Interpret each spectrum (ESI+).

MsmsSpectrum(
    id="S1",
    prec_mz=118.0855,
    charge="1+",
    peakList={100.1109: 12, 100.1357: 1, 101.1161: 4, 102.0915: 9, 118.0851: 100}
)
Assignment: Tentative composition C5H12NO2+. RT 656 s.

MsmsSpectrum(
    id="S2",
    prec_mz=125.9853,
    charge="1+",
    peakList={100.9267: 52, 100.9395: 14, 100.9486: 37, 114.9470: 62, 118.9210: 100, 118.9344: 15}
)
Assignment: Likely inorganic or metal-containing ion. This scan alone may not settle the call. Confidence 0.76. RT 569 s.

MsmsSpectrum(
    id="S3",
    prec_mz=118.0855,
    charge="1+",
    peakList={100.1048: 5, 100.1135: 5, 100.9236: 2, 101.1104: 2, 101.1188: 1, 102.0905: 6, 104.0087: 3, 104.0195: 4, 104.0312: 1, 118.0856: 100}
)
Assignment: Tentative composition C5H12NO2+. This scan alone may not settle the call. RT 933 s.

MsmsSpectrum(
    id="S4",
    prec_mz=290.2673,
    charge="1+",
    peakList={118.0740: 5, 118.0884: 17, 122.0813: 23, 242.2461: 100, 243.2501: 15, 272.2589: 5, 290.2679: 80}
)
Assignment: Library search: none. Tentative formulas, best first: C16H36NO3+, score 0.51. Under C16H36NO3+: fragment formulas: 272.2589 C16H34NO2+, 242.2461 C15H32NO+, 122.0813 C4H12NO3+. RT 350 s.

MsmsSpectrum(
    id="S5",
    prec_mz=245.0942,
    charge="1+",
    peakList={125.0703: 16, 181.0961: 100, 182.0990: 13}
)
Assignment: [M+H]+ of C10H16N2O3S; a weak lead is Cyclo(L-Pro-OMet), C[S+]([O-])CCC1NC(=O)C2CCCN2C1=O or something close to it. Class: Carboxylic acids and derivatives. Confidence 0.63. RT 58 s.
Peak formulas, by exact mass: 125.0703: C6H9N2O+; 181.0961: C9H13N2O2+ (CH4OS lost)
Candidates for C10H16N2O3S [M+H]+, with the chance of each: Cyclo(L-Pro-OMet), C[S+]([O-])CCC1NC(=O)C2CCCN2C1=O, p=63%; something else, p=37%

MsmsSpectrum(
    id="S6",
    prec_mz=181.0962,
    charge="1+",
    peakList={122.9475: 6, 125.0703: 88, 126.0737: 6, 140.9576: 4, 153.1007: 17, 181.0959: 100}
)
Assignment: Tentative composition C9H13N2O2+. May be an in-source fragment. Confidence 0.90. RT 127 s.
Peak formulas, by exact mass: 125.0703: C6H9N2O+ (C3H4O lost); 153.1007: C8H13N2O+ (CO lost); 181.0959: C9H13N2O2+ (precursor)

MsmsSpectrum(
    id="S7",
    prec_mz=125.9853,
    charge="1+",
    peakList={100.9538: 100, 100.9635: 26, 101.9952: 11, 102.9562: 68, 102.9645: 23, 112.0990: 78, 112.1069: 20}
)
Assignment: Likely inorganic or metal-containing ion. This scan alone may not settle the call. Confidence 0.69. RT 521 s.

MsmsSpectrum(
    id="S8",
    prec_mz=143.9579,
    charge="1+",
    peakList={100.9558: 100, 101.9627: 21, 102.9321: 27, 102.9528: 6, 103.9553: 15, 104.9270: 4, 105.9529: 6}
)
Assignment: Likely inorganic or metal-containing ion. Confidence 0.80. RT 741 s.

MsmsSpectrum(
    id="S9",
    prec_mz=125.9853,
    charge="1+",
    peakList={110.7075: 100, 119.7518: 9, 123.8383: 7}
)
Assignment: Likely inorganic or metal-containing ion. This scan alone may not settle the call. Confidence 0.66. RT 470 s.

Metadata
Study organism: Environmental
Acquired on: Agilent 6545 LC/Q-TOF
Treatment: nicardipine
Material: ex vivo human gut microbiome community
Study: Drug metabolism by the human gut microbiome
